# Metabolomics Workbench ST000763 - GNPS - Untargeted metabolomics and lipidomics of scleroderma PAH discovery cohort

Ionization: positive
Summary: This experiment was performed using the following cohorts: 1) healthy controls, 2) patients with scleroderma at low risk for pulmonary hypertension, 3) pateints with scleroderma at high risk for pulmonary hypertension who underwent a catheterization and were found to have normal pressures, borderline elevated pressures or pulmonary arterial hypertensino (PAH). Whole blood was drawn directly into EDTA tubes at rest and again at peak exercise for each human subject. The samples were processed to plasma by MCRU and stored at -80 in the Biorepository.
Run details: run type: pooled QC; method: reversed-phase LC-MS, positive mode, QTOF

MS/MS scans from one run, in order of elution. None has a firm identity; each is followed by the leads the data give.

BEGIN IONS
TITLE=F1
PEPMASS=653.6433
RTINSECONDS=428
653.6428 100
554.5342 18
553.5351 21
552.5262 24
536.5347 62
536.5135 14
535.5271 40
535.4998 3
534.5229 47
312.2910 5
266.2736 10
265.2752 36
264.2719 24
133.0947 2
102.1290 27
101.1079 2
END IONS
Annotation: Tentative composition C41H83N2O3+. What was isolated is the M+2 isotope of that ion.

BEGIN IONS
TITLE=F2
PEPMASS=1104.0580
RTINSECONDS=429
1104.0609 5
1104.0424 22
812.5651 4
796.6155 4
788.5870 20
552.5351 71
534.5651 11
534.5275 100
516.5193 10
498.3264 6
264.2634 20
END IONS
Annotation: Tentative composition C70H139N2O6+. Some main peaks are unassigned, so the spectrum may be mixed.

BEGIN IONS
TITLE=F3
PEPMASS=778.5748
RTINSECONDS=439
778.5742 100 C45H81NO7P+ (precursor)
760.5607 1 C45H79NO6P+ (H2O lost)
637.5527 10
510.2962 2 C27H45NO6P+
484.2840 1
418.3037 5
392.2915 9 C20H43NO4P+
387.2881 22 C25H39O3+
361.2725 7 C23H37O3+
184.0725 1 C5H15NO4P+
END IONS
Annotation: A weak lead: PE O-40:6, C45H80NO7P, [M+H]+. Confidence 0.55.

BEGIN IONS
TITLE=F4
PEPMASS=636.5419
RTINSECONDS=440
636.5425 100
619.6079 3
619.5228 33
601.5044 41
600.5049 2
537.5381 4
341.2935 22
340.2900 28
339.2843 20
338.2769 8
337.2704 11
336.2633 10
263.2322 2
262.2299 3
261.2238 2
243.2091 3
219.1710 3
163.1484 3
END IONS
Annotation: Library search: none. Formula: undetermined. Losses from the precursor: H2O + NH3 to 601.5044. Low-mass fragments fit 163.1484 C12H19+.

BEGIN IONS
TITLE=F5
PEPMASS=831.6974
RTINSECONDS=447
773.6458 100 C45H90O7P+ (C2H6N2 lost)
184.0727 54 C5H15NO4P+
END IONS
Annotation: A weak lead: SM 42:1;O3, C47H95N2O7P, [M+H]+. This scan alone may not settle the call. Confidence 0.68.

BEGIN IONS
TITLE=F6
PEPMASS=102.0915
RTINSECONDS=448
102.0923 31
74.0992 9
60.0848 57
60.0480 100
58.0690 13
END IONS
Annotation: Tentative composition C5H12NO+.

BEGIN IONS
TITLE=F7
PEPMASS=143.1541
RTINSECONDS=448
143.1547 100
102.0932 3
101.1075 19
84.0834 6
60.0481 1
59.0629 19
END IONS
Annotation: Likely formula C8H18N2 ([M+H]+, ion C8H19N2+).

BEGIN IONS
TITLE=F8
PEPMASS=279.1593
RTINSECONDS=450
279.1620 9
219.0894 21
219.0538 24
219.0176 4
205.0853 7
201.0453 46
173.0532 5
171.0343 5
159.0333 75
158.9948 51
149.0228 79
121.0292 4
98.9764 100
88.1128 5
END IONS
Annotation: Likely calcium adduct ion: CaC10H27N2O4+. Confidence 0.73.

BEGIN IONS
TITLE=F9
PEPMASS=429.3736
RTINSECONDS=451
429.3732 100 C29H49O2+ (precursor)
411.3730 1
383.3248 2
373.3168 1
317.2548 2
275.1963 1
233.1548 1 C15H21O2+
219.1348 2
215.1431 2 C15H19O+
205.1219 4 C13H17O2+
201.1290 2
191.1062 4 C12H15O2+
179.1044 1
177.0891 2
175.1106 1
165.0911 23 C10H13O2+
163.1098 3
149.0965 1 C10H13O+
END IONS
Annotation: The ion is C29H49O2+. Likely class: Prenol lipids. This scan alone may not settle the call. Confidence 0.97.
Chance of each structure for C29H48O2 [M+H]+: Cc1c(C)c2c(c(C)c1O)C=CC(C)(CCCC(C)CCCC(C)CCCC(C)C)O2, p=24%; C=C(C)C(CCC(C)CCCC(C)C)CCC1(C)CCc2c(C)c(O)c(C)c(C)c2O1, p=4%; something else, p=72%

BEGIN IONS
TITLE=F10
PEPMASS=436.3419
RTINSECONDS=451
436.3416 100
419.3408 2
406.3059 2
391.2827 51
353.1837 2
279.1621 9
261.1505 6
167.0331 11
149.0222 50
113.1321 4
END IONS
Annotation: The ion is C26H46NO4+. This scan alone may not settle the call.

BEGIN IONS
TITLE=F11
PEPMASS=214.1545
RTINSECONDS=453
214.1554 97 C10H20N3O2+ (precursor)
197.1284 100 C10H17N2O2+ (NH3 lost)
172.9898 4
172.0999 7
155.0799 20
130.0950 5
127.0873 49 C6H11N2O+ (C4H9NO lost)
127.0384 12
113.0347 49 C4H5N2O2+
101.1088 10
85.0505 5
85.0399 14 C3H5N2O+
84.0848 4
59.0642 3
END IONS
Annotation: Tentative composition C10H20N3O2+. Confidence 0.74.

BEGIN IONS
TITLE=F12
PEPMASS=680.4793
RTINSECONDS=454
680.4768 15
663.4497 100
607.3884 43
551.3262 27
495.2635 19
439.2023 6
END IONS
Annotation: The ion is C42H67NO4P+.

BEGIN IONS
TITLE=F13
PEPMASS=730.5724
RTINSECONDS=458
730.5721 100 C41H81NO7P+ (precursor)
712.5659 2 C41H79NO6P+ (H2O lost)
589.5555 14 C39H73O3+
462.2989 3 C23H45NO6P+
392.2925 25 C20H43NO4P+
339.2889 46 C21H39O3+
307.2997 3 C21H39O+
294.3144 2
END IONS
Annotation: A weak lead: PE O-36:2, C41H80NO7P, [M+H]+. Confidence 0.55.

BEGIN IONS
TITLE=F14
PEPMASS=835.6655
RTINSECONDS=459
835.6625 100 C47H93N2NaO6P+ (precursor)
776.5909 21 C44H84NNaO6P+ (C3H9N lost)
652.5992 11 C42H79NNaO2+
END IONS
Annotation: Lipid SM 42:2;O2 (C47H93N2O6P, [M+Na]+); chains and positions are not fixed. Confidence 0.95.

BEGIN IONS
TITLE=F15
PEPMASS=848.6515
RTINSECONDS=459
848.6505 100 C50H91NO7P+ (precursor)
790.6304 13
526.3321 1 C28H49NO6P+
184.0731 14 C5H15NO4P+
END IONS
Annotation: Likely formula C50H90NO7P ([M+H]+, ion C50H91NO7P+). Confidence 0.82.

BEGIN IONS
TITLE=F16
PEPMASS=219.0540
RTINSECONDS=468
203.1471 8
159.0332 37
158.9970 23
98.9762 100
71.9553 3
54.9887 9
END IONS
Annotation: Likely metal adduct ion. Confidence 0.60.

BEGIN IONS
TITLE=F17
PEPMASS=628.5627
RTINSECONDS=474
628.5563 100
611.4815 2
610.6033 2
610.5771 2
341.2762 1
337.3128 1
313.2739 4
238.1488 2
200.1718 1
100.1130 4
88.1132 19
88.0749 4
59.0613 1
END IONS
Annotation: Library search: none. Formula: undetermined. Low-mass fragments fit 100.1130 C6H14N+, 88.0749 C4H10NO+, 59.0613 C2H7N2+.

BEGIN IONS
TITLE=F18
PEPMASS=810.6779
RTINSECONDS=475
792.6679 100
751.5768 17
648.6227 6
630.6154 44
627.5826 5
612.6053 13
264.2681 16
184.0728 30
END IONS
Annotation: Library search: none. Formula: undetermined. Losses from the precursor: H2O to 792.6679, C6H12O6 to 630.6154.

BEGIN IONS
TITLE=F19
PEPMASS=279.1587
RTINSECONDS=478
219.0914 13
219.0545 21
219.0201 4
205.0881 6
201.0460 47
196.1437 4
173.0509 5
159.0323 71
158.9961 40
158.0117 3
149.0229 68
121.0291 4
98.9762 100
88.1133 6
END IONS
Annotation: Likely calcium adduct ion: CaC10H27N2O4+. Confidence 0.73.

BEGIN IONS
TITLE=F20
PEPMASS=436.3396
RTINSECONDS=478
436.3419 100 C26H46NO4+ (precursor)
419.3122 3
391.2842 62 C24H39O4+ (C2H7N lost)
353.2063 8
279.1588 12 C16H23O4+
167.0325 8
149.0222 51
113.1297 4
88.1165 3
71.0865 3 C5H11+
END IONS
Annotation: Likely formula C26H42O4 ([M+NH4]+, ion C26H46NO4+). This scan alone may not settle the call. Confidence 0.76.

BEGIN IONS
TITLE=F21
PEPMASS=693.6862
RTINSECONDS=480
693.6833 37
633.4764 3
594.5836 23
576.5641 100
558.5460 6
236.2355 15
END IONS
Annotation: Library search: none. Tentative formulas, best first: C44H89N2O3+, score 0.34.

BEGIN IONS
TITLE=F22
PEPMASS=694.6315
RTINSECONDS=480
694.6302 18 C43H84NO5+ (precursor)
579.5327 100 C37H71O4+
577.5743 4
100.1127 4 C6H14N+
END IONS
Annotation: Tentative composition C43H84NO5+. Confidence 0.70.

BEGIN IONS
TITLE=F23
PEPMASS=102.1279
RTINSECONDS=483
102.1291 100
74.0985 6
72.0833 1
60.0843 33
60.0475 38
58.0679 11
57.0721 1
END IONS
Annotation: Tentative composition C6H16N+.

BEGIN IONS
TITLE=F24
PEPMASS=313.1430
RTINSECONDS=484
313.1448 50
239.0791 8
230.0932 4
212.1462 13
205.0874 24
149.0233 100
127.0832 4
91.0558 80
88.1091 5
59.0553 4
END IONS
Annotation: The ion is C19H21O4+. This scan alone may not settle the call.

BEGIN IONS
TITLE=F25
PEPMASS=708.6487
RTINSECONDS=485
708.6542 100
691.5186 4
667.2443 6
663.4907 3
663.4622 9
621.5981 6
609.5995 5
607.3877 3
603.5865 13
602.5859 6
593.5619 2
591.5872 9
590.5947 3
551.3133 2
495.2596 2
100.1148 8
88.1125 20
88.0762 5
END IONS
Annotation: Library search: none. Formula: undetermined. Low-mass fragments fit 88.1125 C5H14N+, 88.0762 C4H10NO+.
